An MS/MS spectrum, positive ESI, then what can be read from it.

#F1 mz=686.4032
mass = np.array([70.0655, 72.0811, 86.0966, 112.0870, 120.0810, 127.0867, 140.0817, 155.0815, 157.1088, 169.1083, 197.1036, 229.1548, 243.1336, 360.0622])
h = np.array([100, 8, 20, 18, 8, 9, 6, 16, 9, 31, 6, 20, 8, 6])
ann = ["C4H8N+", "C4H10N+", "C5H12N+", "C5H10N3+", "C8H10N+", "C6H11N2O+", "C6H10N3O+", "C7H11N2O2+", "C6H13N4O+", "C7H13N4O+", "C8H13N4O2+", "C11H21N2O3+", "C11H19N2O4+", ""]
Which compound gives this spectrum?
[M+H]+ of C33H51N9O7; a weak lead is CCC(C)C(NC(=O)C1CCCN1C(=O)C(Cc1ccccc1)NC(=O)C1CCCN1C(=O)CNC(=O)C(N)CCCNC(=N)N)C(=O)O or something close to it. Retention 277 s.
Structure candidates for C33H51N9O7 [M+H]+, most likely first: CCC(C)C(NC(=O)C1CCCN1C(=O)C(Cc1ccccc1)NC(=O)C1CCCN1C(=O)CNC(=O)C(N)CCCNC(=N)N)C(=O)O, p=53% | not listed, p=47%

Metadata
Instrument: Q Exactive
Study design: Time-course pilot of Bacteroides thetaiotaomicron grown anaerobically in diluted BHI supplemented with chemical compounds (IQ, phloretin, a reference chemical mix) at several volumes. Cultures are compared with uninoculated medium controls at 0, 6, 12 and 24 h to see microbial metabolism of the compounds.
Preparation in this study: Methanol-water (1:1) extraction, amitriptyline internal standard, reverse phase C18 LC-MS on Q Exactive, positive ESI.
Time: 12 h
Medium: diluted BHI
Setting: anaerobic
Treatment: IQ
Method: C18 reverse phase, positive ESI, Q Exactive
Extract: methanol-water (1:1)
Run type: medium control
Title: Bacteroides thetaiotaomicron
